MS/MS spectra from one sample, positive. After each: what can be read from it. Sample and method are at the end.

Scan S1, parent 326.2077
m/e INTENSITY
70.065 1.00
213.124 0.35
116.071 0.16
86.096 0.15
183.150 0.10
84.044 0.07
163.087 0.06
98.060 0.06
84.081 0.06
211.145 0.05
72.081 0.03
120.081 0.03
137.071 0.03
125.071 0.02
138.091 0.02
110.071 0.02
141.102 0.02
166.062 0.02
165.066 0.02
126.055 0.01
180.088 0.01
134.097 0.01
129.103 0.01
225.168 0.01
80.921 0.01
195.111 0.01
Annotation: Tentatively Ile-Pro-Pro, CCC(C)C(N)C(=O)N1CCCC1C(=O)N1CCCC1C(=O)O or a related isomer (C16H27N3O4, [M+H]+). Class: Polypeptides. Eluted at 2.3 min.
Chance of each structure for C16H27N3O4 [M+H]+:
  Ile-Pro-Pro, CCC(C)C(N)C(=O)N1CCCC1C(=O)N1CCCC1C(=O)O 56%
  Leu-Pro-Pro, CC(C)CC(N)C(=O)N1CCCC1C(=O)N1CCCC1C(=O)O 13%
  none of these 31%
Peak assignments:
  213.124 C10H17N2O3+
  211.145 C11H19N2O2+
  183.150 C10H19N2O+
  163.087 C9H11N2O+
  116.071 C5H10NO2+
  98.060 C5H8NO+
  86.096 C5H12N+
  84.081 C5H10N+
  84.044 C4H6NO+
  70.065 C4H8N+

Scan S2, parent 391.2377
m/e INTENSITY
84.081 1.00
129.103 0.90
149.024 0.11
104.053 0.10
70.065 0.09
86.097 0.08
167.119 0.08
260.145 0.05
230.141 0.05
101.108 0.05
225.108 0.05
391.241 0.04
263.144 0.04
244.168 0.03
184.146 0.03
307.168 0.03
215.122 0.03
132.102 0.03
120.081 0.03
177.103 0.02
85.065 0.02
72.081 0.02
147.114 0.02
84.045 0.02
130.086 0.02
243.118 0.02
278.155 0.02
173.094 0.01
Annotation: Tentatively Leu-Lys-Met, CSCCC(NC(=O)C(CCCCN)NC(=O)C(N)CC(C)C)C(=O)O or a related isomer (C17H34N4O4S, [M+H]+). Class: Polypeptides. Eluted at 2.3 min.
Peak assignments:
  391.241 precursor
  129.103 C6H13N2O+
  104.053 C4H10NS+
  101.108 C5H13N2+
  86.097 C5H12N+
  84.081 C5H10N+
  70.065 C4H8N+

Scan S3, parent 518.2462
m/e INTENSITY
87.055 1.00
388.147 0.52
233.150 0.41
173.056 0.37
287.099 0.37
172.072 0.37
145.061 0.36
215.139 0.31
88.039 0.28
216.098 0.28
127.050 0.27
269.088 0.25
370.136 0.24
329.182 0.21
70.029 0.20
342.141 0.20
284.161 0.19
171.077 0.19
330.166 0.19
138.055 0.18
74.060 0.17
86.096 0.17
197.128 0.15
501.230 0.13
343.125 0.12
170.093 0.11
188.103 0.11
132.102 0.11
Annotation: By mass alone: 173.056 C6H9N2O4+, 171.077 C7H11N2O3+, 145.061 C5H9N2O3+, 138.055 C7H8NO2+, 132.102 C6H14NO2+, 127.050 C5H7N2O2+, 88.039 C3H6NO2+, 87.055 C3H7N2O+, 86.096 C5H12N+, 74.060 C3H8NO+, 70.029 C3H4NO+. Formula: undetermined. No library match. Eluted at 2.3 min.

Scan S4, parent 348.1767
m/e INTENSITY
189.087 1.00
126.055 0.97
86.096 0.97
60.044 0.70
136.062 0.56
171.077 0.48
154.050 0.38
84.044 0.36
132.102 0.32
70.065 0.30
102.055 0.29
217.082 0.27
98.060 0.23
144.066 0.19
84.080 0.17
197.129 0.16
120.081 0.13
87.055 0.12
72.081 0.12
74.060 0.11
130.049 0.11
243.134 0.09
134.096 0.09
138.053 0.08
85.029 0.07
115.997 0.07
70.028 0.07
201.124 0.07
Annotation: Tentatively Ser-Glu-Ile, CCC(C)C(NC(=O)C(CCC(=O)O)NC(=O)C(N)CO)C(=O)O or a related isomer (C14H25N3O7, [M+H]+). Eluted at 2.3 min.
Chance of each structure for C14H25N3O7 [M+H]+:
  Ser-Glu-Ile, CCC(C)C(NC(=O)C(CCC(=O)O)NC(=O)C(N)CO)C(=O)O 12%
  Ser-Glu-Leu, CC(C)CC(NC(=O)C(CCC(=O)O)NC(=O)C(N)CO)C(=O)O 12%
  none of these 76%
Peak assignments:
  243.134 C11H19N2O4+
  217.082 C8H13N2O5+
  201.124 C9H17N2O3+
  197.129 C10H17N2O2+
  189.087 C7H13N2O4+
  171.077 C7H11N2O3+
  154.050 C7H8NO3+
  144.066 C6H10NO3+
  134.096 C9H12N+
  132.102 C6H14NO2+
  130.049 C5H8NO3+
  126.055 C6H8NO2+
  120.081 C8H10N+
  115.997 C3H2NO4+
  102.055 C4H8NO2+
  98.060 C5H8NO+
  87.055 C3H7N2O+
  86.096 C5H12N+
  85.029 C4H5O2+
  84.080 C5H10N+
  84.044 C4H6NO+
  74.060 C3H8NO+
  72.081 C4H10N+
  70.065 C4H8N+
  70.028 C3H4NO+
  60.044 C2H6NO+

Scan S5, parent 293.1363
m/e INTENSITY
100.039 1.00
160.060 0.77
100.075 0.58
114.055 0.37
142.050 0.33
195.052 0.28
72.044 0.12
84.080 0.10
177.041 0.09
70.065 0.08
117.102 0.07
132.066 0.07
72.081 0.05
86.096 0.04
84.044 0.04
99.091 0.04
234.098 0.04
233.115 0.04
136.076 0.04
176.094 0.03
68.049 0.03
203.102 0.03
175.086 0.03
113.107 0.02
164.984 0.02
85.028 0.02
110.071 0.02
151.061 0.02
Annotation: Tentative composition C14H22NaO5+. The call may need more than this one scan. Much of the strong signal is not assigned to this ion. Eluted at 2.3 min.

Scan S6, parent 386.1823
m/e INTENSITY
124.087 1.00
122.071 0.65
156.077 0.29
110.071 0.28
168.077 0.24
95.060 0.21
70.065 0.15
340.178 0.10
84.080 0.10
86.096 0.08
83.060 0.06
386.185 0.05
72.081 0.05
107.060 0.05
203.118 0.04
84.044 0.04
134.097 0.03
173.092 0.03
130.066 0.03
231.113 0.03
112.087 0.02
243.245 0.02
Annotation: Tentative composition C19H24N5O4+. Eluted at 2.3 min.
Peak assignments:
  386.185 precursor
  340.178 C18H22N5O2+ (loss of CH2O2)
  203.118 C12H15N2O+
  168.077 C7H10N3O2+
  156.077 C6H10N3O2+
  124.087 C6H10N3+
  122.071 C6H8N3+
  110.071 C5H8N3+
  107.060 C6H7N2+
  95.060 C5H7N2+
  86.096 C5H12N+
  84.080 C5H10N+
  83.060 C4H7N2+
  72.081 C4H10N+
  70.065 C4H8N+

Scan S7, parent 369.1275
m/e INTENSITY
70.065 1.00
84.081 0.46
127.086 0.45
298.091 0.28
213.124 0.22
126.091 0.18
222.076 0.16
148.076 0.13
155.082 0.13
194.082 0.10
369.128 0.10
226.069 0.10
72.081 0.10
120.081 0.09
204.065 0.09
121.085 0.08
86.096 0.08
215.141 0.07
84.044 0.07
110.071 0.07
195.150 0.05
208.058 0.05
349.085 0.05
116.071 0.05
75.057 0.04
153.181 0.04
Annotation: Tentative composition C14H22N2NaO8+. Eluted at 2.4 min.
Chance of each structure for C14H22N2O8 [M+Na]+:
  (anNAM)-A, CC(=O)NC1C2OCC(O2)C(O)C1OC(C)C(=O)NC(C)C(=O)O (in silico) 17%
  none of these 83%
Peak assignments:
  369.128 precursor
  298.091 C13H16NO7+ (loss of CH6NNaO)
  226.069 C8H13NNaO5+
  222.076 C11H12NO4+
  215.141 C13H20NaO+
  213.124 C10H17N2O3+
  208.058 C8H11NNaO4+
  204.065 C11H10NO3+
  194.082 C10H12NO3+
  155.082 C7H11N2O2+
  148.076 C9H10NO+
  127.086 C6H11N2O+
  126.091 C7H12NO+
  120.081 C8H10N+
  116.071 C5H10NO2+
  86.096 C5H12N+
  84.081 C5H10N+
  84.044 C4H6NO+
  72.081 C4H10N+
  70.065 C4H8N+

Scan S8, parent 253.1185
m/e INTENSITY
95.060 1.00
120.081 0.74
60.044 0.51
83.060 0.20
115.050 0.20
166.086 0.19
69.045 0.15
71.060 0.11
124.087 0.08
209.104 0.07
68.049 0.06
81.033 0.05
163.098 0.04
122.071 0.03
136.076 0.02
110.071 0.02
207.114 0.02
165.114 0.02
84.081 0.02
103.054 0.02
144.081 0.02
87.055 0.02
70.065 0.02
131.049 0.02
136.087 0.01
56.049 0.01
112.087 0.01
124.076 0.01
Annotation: Tentatively Ser-phe, NC(CO)C(=O)NC(Cc1ccccc1)C(=O)O or a related isomer (C12H16N2O4, [M+H]+). Class: Carboxylic acids and derivatives. Eluted at 2.4 min.
Chance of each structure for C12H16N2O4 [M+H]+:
  Ser-phe, NC(CO)C(=O)NC(Cc1ccccc1)C(=O)O 66%
  none of these 34%
Peak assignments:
  166.086 C9H12NO2+ (loss of C3H5NO2)
  120.081 C8H10N+
  115.050 C4H7N2O2+
  95.060 C5H7N2+
  83.060 C4H7N2+
  81.033 C5H5O+
  71.060 C3H7N2+
  69.045 C3H5N2+
  68.049 C4H6N+
  60.044 C2H6NO+

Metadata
Organism: Amycolatopsis japonicum
Mass spectrometer: Orbitrap ID-X
Preparation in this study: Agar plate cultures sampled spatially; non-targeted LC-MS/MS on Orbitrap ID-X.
Setting: agar plate
Project: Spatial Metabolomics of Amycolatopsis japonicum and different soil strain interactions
